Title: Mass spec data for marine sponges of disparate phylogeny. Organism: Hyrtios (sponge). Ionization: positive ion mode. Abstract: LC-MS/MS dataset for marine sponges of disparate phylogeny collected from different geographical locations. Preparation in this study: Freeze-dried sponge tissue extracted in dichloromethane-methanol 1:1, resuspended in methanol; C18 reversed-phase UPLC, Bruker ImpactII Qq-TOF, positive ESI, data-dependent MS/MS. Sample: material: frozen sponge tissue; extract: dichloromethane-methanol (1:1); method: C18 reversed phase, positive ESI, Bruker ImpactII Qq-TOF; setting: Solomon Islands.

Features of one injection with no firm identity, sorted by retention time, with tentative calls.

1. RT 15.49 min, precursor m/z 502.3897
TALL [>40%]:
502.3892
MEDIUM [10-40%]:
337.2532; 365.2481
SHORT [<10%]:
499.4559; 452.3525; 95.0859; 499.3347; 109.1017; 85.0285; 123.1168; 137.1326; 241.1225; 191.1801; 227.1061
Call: Tentative composition C31H52NO4+. This ion alone may not settle the call.
Assigned peaks: 502.3892 C31H52NO4+ precursor | 452.3525 C30H46NO2+ (loss of CH6O2) | 241.1225 C16H17O2+ | 227.1061 C15H15O2+ | 137.1326 C10H17+ | 123.1168 C9H15+ | 109.1017 C8H13+ | 95.0859 C7H11+ | 85.0285 C4H5O2+

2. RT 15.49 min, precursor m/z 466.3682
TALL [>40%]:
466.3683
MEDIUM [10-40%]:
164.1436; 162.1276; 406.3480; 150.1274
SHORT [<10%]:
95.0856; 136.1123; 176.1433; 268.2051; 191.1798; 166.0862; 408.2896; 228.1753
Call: Ion C31H48NO2+, likely [M+H]+ of C31H47NO2; structure open.
Chance of each structure for C31H47NO2 [M+H]+: 0.21 CC(=O)OC1CC2C3(C)CCCC(C)(C)C3CCC2(C)C2C=Cc3cn(CC(C)C)cc3C12C | 0.04 C=C(C)C1CCC2(C)C(CC=C3C4CC(C)(C)CCC4(C(=O)OC)CCC32C)C1(C)CCC#N | 0.04 CC1(C)CCC2(C)CCC3(C)C(C(=O)CC4C5(C)Cc6cnoc6C(C)(C)C5CCC43C)C2C1 | 0.71 not listed
Assigned peaks: 466.3683 C31H48NO2+ precursor | 408.2896 C27H38NO2+ (loss of C4H10) | 406.3480 C29H44N+ (loss of C2H4O2) | 268.2051 C19H26N+ (loss of C12H22O2) | 228.1753 C16H22N+ | 176.1433 C12H18N+ | 166.0862 C9H12NO2+ | 164.1436 C11H18N+ | 162.1276 C11H16N+ | 150.1274 C10H16N+ | 136.1123 C9H14N+ | 95.0856 C7H11+

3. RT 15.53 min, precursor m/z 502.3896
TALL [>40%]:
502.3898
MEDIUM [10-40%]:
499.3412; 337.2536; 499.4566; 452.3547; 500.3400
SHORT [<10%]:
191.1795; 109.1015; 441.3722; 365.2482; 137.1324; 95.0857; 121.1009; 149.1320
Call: By mass alone: 149.1320 C11H17+, 137.1324 C10H17+, 121.1009 C9H13+, 109.1015 C8H13+, 95.0857 C7H11+.

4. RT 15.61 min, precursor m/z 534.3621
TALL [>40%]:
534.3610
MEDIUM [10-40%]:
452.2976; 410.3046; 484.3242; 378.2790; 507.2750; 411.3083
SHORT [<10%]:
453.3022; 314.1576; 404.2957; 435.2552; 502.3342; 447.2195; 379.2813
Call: Neutral losses: CH4O to 502.3342.

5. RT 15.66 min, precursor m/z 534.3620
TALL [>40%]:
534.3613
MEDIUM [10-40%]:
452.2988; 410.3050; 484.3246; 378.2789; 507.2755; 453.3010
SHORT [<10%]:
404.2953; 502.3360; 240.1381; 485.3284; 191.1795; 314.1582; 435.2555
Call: Candidate ion formulas, none certain: C31H52NO4S+ (86% of fragment height). Neutral losses: CH4O to 502.3360.

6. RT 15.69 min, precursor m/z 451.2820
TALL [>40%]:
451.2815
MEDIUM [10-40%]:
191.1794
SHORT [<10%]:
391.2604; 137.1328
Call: [M+Na]+ of C27H40O4; best candidate, uncertain: CC(=O)OC1CC2C3(C)CCCC(C)(C)C3CCC2(C)C2CC=C(C=O)C(C=O)C12C.
Chance of each structure for C27H40O4 [M+Na]+: 0.56 CC(=O)OC1CC2C3(C)CCCC(C)(C)C3CCC2(C)C2CC=C(C=O)C(C=O)C12C | 0.04 CC(=O)OC1CC2C3(C)CCCC(C)(C)C3CCC2(C)C2CC=C3C(=O)OCC3C12C | 0.40 not listed
Assigned peaks: 451.2815 C27H40NaO4+ precursor | 391.2604 C25H36NaO2+ (loss of C2H4O2) | 137.1328 C10H17+

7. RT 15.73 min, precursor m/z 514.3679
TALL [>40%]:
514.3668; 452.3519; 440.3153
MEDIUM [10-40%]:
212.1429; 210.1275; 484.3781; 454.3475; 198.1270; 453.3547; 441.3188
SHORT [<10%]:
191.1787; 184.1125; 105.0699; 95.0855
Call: Ion C35H48NO2+, likely [M+H]+ of C35H47NO2; structure open.

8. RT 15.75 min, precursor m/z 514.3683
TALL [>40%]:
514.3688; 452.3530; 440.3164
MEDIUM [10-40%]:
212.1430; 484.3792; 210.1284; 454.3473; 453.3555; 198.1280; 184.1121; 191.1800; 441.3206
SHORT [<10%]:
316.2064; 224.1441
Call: Ion C35H48NO2+, likely [M+H]+ of C35H47NO2; structure open.

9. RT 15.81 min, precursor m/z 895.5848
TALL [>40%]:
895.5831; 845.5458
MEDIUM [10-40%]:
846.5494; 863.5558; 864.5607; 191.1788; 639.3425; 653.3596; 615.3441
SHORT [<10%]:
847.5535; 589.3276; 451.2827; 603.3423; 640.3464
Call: Neutral losses: CH4O to 863.5558.

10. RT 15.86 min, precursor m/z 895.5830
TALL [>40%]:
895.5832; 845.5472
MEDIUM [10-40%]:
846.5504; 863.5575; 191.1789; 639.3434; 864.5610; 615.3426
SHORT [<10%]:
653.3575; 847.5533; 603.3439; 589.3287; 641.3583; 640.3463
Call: Neutral losses: CH4O to 863.5575.

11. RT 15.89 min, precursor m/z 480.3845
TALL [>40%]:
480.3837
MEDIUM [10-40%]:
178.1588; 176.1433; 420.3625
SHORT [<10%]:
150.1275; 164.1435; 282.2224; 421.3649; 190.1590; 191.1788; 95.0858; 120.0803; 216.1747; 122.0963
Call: [M+H]+ of C32H49NO2; a weak lead is CCC(C)Cn1cc2c(c1)C1(C)C(OC(C)=O)CC3C4(C)CCCC(C)(C)C4CCC3(C)C1C=C2 or something close to it. Likely class: Prenol lipids.
Chance of each structure for C32H49NO2 [M+H]+: 0.18 CCC(C)Cn1cc2c(c1)C1(C)C(OC(C)=O)CC3C4(C)CCCC(C)(C)C4CCC3(C)C1C=C2 | 0.04 CC(=O)OC1CCC2(C)C(CCC3(C)C2CC=C2C4CC(C)(C)CCC4(C#N)CCC23C)C1(C)C | 0.03 C=C(C)C1CCC2(C#N)CCC3(C)C(CCC4C5(C)CCC(OC(C)=O)C(C)(C)C5CCC43C)C12 | 0.75 not listed
Assigned peaks: 480.3837 C32H50NO2+ precursor | 420.3625 C30H46N+ (loss of C2H4O2) | 282.2224 C20H28N+ (loss of C12H22O2) | 216.1747 C15H22N+ | 190.1590 C13H20N+ | 178.1588 C12H20N+ | 176.1433 C12H18N+ | 164.1435 C11H18N+ | 150.1275 C10H16N+ | 122.0963 C8H12N+ | 120.0803 C8H10N+ | 95.0858 C7H11+

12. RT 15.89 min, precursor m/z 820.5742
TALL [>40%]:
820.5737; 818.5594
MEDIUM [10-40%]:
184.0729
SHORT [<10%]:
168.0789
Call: Tentative composition C43H83NO11P+. This ion alone may not settle the call.

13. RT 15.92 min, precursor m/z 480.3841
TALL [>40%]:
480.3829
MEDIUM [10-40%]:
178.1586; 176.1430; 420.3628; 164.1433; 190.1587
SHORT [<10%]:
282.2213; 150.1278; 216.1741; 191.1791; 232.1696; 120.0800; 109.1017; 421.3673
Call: [M+H]+ of C32H49NO2; a weak lead is CCC(C)Cn1cc2c(c1)C1(C)C(OC(C)=O)CC3C4(C)CCCC(C)(C)C4CCC3(C)C1C=C2 or something close to it. Likely class: Prenol lipids.
Chance of each structure for C32H49NO2 [M+H]+: 0.18 CCC(C)Cn1cc2c(c1)C1(C)C(OC(C)=O)CC3C4(C)CCCC(C)(C)C4CCC3(C)C1C=C2 | 0.04 CC(=O)OC1CCC2(C)C(CCC3(C)C2CC=C2C4CC(C)(C)CCC4(C#N)CCC23C)C1(C)C | 0.03 C=C(C)C1CCC2(C#N)CCC3(C)C(CCC4C5(C)CCC(OC(C)=O)C(C)(C)C5CCC43C)C12 | 0.75 not listed
Assigned peaks: 480.3829 C32H50NO2+ precursor | 420.3628 C30H46N+ (loss of C2H4O2) | 282.2213 C20H28N+ (loss of C12H22O2) | 232.1696 C15H22NO+ | 216.1741 C15H22N+ | 190.1587 C13H20N+ | 178.1586 C12H20N+ | 176.1430 C12H18N+ | 164.1433 C11H18N+ | 150.1278 C10H16N+ | 120.0800 C8H10N+ | 109.1017 C8H13+

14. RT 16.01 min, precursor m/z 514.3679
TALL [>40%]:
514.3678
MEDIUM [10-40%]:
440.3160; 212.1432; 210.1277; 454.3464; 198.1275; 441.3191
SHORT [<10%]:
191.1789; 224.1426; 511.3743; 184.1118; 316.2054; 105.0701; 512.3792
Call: Ion C35H48NO2+, likely [M+H]+ of C35H47NO2; structure open.
Chance of each structure for C35H47NO2 [M+H]+: 0.44 CC(=O)OC1CC2C3(C)CCCC(C)(C)C3CCC2(C)C2C=Cc3cn(CCc4ccccc4)cc3C12C | 0.56 not listed
Assigned peaks: 514.3678 C35H48NO2+ precursor | 454.3464 C33H44N+ (loss of C2H4O2) | 316.2054 C23H26N+ (loss of C12H22O2) | 224.1426 C16H18N+ | 212.1432 C15H18N+ | 210.1277 C15H16N+ | 198.1275 C14H16N+ | 184.1118 C13H14N+ | 105.0701 C8H9+

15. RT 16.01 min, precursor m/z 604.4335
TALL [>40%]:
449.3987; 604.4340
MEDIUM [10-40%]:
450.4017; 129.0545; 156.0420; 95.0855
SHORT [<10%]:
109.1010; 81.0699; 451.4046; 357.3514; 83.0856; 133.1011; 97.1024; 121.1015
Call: Ion C32H63NO7P+, likely [M+H]+ of C32H62NO7P; structure open. Likely class: Glycerophospholipids.
Chance of each structure for C32H62NO7P [M+H]+: 0.18 CCCCCCCCCCCCCCCCC=CCCC=CCCCC(=O)OCC(O)COP(=O)(O)OCCNC (in silico) | 0.82 not listed
Assigned peaks: 604.4340 C32H63NO7P+ precursor | 449.3987 C29H53O3+ (loss of C3H10NO4P) | 357.3514 C26H45+ | 156.0420 C3H11NO4P+ | 133.1011 C10H13+ | 129.0545 C6H9O3+ | 121.1015 C9H13+ | 109.1010 C8H13+ | 95.0855 C7H11+ | 83.0856 C6H11+ | 81.0699 C6H9+

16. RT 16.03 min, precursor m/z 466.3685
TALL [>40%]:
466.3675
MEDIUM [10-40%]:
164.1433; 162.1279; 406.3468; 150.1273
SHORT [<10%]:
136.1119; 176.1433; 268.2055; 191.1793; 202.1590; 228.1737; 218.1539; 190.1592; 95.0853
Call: Ion C31H48NO2+, likely [M+H]+ of C31H47NO2; structure open.
Chance of each structure for C31H47NO2 [M+H]+: 0.21 CC(=O)OC1CC2C3(C)CCCC(C)(C)C3CCC2(C)C2C=Cc3cn(CC(C)C)cc3C12C | 0.04 C=C(C)C1CCC2(C)C(CC=C3C4CC(C)(C)CCC4(C(=O)OC)CCC32C)C1(C)CCC#N | 0.04 CC1(C)CCC2(C)CCC3(C)C(C(=O)CC4C5(C)Cc6cnoc6C(C)(C)C5CCC43C)C2C1 | 0.71 not listed
Assigned peaks: 466.3675 C31H48NO2+ precursor | 406.3468 C29H44N+ (loss of C2H4O2) | 268.2055 C19H26N+ (loss of C12H22O2) | 228.1737 C16H22N+ | 218.1539 C14H20NO+ | 202.1590 C14H20N+ | 190.1592 C13H20N+ | 176.1433 C12H18N+ | 164.1433 C11H18N+ | 162.1279 C11H16N+ | 150.1273 C10H16N+ | 136.1119 C9H14N+ | 95.0853 C7H11+

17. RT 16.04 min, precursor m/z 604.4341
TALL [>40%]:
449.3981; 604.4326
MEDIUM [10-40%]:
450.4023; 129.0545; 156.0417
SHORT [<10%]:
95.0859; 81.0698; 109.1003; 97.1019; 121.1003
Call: Ion C32H63NO7P+, likely [M+H]+ of C32H62NO7P; structure open. Likely class: Glycerophospholipids.
Chance of each structure for C32H62NO7P [M+H]+: 0.18 CCCCCCCCCCCCCCCCC=CCCC=CCCCC(=O)OCC(O)COP(=O)(O)OCCNC (in silico) | 0.82 not listed
Assigned peaks: 604.4326 C32H63NO7P+ precursor | 449.3981 C29H53O3+ (loss of C3H10NO4P) | 156.0417 C3H11NO4P+ | 129.0545 C6H9O3+ | 121.1003 C9H13+ | 109.1003 C8H13+ | 97.1019 C7H13+ | 95.0859 C7H11+ | 81.0698 C6H9+

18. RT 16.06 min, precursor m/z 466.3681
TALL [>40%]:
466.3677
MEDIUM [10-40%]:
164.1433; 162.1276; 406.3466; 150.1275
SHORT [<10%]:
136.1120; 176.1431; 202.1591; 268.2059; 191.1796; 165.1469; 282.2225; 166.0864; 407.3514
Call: Ion C31H48NO2+, likely [M+H]+ of C31H47NO2; structure open.
Chance of each structure for C31H47NO2 [M+H]+: 0.22 CC(=O)OC1CC2C3(C)CCCC(C)(C)C3CCC2(C)C2C=Cc3cn(CC(C)C)cc3C12C | 0.04 C=C(C)C1CCC2(C)C(CC=C3C4CC(C)(C)CCC4(C(=O)OC)CCC32C)C1(C)CCC#N | 0.04 CC1(C)CCC2(C)CCC3(C)C(C(=O)CC4C5(C)Cc6cnoc6C(C)(C)C5CCC43C)C2C1 | 0.70 not listed
Assigned peaks: 466.3677 C31H48NO2+ precursor | 406.3466 C29H44N+ (loss of C2H4O2) | 282.2225 C20H28N+ (loss of C11H20O2) | 268.2059 C19H26N+ (loss of C12H22O2) | 202.1591 C14H20N+ | 176.1431 C12H18N+ | 166.0864 C9H12NO2+ | 164.1433 C11H18N+ | 162.1276 C11H16N+ | 150.1275 C10H16N+ | 136.1120 C9H14N+

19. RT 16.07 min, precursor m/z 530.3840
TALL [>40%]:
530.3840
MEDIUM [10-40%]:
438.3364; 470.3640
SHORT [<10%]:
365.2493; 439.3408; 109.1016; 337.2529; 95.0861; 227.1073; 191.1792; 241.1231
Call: Ion C32H52NO5+, likely [M+H]+ of C32H51NO5; structure open.
Assigned peaks: 530.3840 C32H52NO5+ precursor | 470.3640 C30H48NO3+ (loss of C2H4O2) | 438.3364 C29H44NO2+ (loss of C3H8O3) | 337.2529 C24H33O+ (loss of C8H19NO4) | 241.1231 C16H17O2+ | 227.1073 C15H15O2+ | 109.1016 C8H13+ | 95.0861 C7H11+

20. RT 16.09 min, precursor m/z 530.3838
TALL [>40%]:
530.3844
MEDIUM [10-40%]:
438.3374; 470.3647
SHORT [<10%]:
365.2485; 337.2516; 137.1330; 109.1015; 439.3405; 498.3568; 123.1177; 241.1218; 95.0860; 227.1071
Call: Ion C32H52NO5+, likely [M+H]+ of C32H51NO5; structure open.
Assigned peaks: 530.3844 C32H52NO5+ precursor | 498.3568 C31H48NO4+ (loss of CH4O) | 470.3647 C30H48NO3+ (loss of C2H4O2) | 438.3374 C29H44NO2+ (loss of C3H8O3) | 337.2516 C24H33O+ (loss of C8H19NO4) | 241.1218 C16H17O2+ | 227.1071 C15H15O2+ | 137.1330 C10H17+ | 123.1177 C9H15+ | 109.1015 C8H13+ | 95.0860 C7H11+

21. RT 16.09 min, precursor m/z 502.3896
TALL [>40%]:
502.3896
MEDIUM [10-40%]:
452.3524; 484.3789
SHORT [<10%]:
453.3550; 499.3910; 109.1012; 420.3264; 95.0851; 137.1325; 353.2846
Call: Tentative composition C31H52NO4+.
Assigned peaks: 502.3896 C31H52NO4+ precursor | 484.3789 C31H50NO3+ (loss of H2O) | 452.3524 C30H46NO2+ (loss of CH6O2) | 420.3264 C29H42NO+ (loss of C2H10O3) | 353.2846 C25H37O+ (loss of C6H15NO3) | 137.1325 C10H17+ | 109.1012 C8H13+ | 95.0851 C7H11+

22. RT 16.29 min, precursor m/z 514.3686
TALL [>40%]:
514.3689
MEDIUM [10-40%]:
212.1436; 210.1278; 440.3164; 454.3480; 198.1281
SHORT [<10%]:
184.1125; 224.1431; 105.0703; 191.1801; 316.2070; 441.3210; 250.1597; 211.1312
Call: Ion C35H48NO2+, likely [M+H]+ of C35H47NO2; structure open.
Chance of each structure for C35H47NO2 [M+H]+: 0.44 CC(=O)OC1CC2C3(C)CCCC(C)(C)C3CCC2(C)C2C=Cc3cn(CCc4ccccc4)cc3C12C | 0.56 not listed
Assigned peaks: 514.3689 C35H48NO2+ precursor | 454.3480 C33H44N+ (loss of C2H4O2) | 316.2070 C23H26N+ (loss of C12H22O2) | 250.1597 C18H20N+ | 224.1431 C16H18N+ | 212.1436 C15H18N+ | 210.1278 C15H16N+ | 198.1281 C14H16N+ | 184.1125 C13H14N+ | 105.0703 C8H9+

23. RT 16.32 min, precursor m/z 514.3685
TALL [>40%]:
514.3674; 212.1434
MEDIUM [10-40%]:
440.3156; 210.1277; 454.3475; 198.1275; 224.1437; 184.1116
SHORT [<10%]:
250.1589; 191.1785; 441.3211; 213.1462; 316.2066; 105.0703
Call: Ion C35H48NO2+, likely [M+H]+ of C35H47NO2; structure open.
Chance of each structure for C35H47NO2 [M+H]+: 0.44 CC(=O)OC1CC2C3(C)CCCC(C)(C)C3CCC2(C)C2C=Cc3cn(CCc4ccccc4)cc3C12C | 0.56 not listed
Assigned peaks: 514.3674 C35H48NO2+ precursor | 454.3475 C33H44N+ (loss of C2H4O2) | 316.2066 C23H26N+ (loss of C12H22O2) | 250.1589 C18H20N+ | 224.1437 C16H18N+ | 212.1434 C15H18N+ | 210.1277 C15H16N+ | 198.1275 C14H16N+ | 184.1116 C13H14N+ | 105.0703 C8H9+

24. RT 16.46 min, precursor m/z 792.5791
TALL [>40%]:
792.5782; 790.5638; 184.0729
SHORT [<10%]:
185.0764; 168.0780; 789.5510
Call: Tentative composition C44H82NNaO7P+. The selected precursor is its M+2 isotope peak.

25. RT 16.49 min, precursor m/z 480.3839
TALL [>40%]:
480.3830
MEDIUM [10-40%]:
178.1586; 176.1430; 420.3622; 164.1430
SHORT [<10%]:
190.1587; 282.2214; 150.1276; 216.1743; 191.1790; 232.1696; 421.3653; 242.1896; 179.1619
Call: [M+H]+ of C32H49NO2; a weak lead is CCC(C)Cn1cc2c(c1)C1(C)C(OC(C)=O)CC3C4(C)CCCC(C)(C)C4CCC3(C)C1C=C2 or something close to it. Likely class: Prenol lipids.
Chance of each structure for C32H49NO2 [M+H]+: 0.18 CCC(C)Cn1cc2c(c1)C1(C)C(OC(C)=O)CC3C4(C)CCCC(C)(C)C4CCC3(C)C1C=C2 | 0.04 CC(=O)OC1CCC2(C)C(CCC3(C)C2CC=C2C4CC(C)(C)CCC4(C#N)CCC23C)C1(C)C | 0.03 C=C(C)C1CCC2(C#N)CCC3(C)C(CCC4C5(C)CCC(OC(C)=O)C(C)(C)C5CCC43C)C12 | 0.75 not listed
Assigned peaks: 480.3830 C32H50NO2+ precursor | 420.3622 C30H46N+ (loss of C2H4O2) | 282.2214 C20H28N+ (loss of C12H22O2) | 242.1896 C17H24N+ | 232.1696 C15H22NO+ | 216.1743 C15H22N+ | 190.1587 C13H20N+ | 178.1586 C12H20N+ | 176.1430 C12H18N+ | 164.1430 C11H18N+ | 150.1276 C10H16N+

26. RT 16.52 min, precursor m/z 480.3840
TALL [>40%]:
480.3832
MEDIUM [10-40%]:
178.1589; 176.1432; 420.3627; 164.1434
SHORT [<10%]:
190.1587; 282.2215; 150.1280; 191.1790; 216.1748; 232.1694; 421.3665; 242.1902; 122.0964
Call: [M+H]+ of C32H49NO2; a weak lead is CCC(C)Cn1cc2c(c1)C1(C)C(OC(C)=O)CC3C4(C)CCCC(C)(C)C4CCC3(C)C1C=C2 or something close to it. Likely class: Prenol lipids.
Chance of each structure for C32H49NO2 [M+H]+: 0.18 CCC(C)Cn1cc2c(c1)C1(C)C(OC(C)=O)CC3C4(C)CCCC(C)(C)C4CCC3(C)C1C=C2 | 0.04 CC(=O)OC1CCC2(C)C(CCC3(C)C2CC=C2C4CC(C)(C)CCC4(C#N)CCC23C)C1(C)C | 0.03 C=C(C)C1CCC2(C#N)CCC3(C)C(CCC4C5(C)CCC(OC(C)=O)C(C)(C)C5CCC43C)C12 | 0.75 not listed
Assigned peaks: 480.3832 C32H50NO2+ precursor | 420.3627 C30H46N+ (loss of C2H4O2) | 282.2215 C20H28N+ (loss of C12H22O2) | 242.1902 C17H24N+ | 232.1694 C15H22NO+ | 216.1748 C15H22N+ | 190.1587 C13H20N+ | 178.1589 C12H20N+ | 176.1432 C12H18N+ | 164.1434 C11H18N+ | 150.1280 C10H16N+ | 122.0964 C8H12N+

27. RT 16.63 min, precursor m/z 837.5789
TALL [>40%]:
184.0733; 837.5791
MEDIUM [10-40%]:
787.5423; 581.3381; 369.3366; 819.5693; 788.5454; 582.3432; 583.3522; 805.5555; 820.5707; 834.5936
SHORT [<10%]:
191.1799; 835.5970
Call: Neutral losses: H2O to 819.5693, CH4O to 805.5555.

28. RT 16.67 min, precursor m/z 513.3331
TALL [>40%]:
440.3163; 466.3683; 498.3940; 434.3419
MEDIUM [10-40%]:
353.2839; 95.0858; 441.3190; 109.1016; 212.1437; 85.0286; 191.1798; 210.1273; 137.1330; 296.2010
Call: By mass alone: 137.1330 C10H17+, 109.1016 C8H13+, 95.0858 C7H11+, 85.0286 C4H5O2+.

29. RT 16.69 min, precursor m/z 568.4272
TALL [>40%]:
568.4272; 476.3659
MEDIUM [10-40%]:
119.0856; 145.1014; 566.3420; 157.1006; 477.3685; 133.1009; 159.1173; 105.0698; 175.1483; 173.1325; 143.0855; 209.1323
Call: By mass alone: 173.1325 C13H17+, 159.1173 C12H15+, 157.1006 C12H13+, 145.1014 C11H13+, 143.0855 C11H11+, 133.1009 C10H13+, 119.0856 C9H11+, 105.0698 C8H9+.
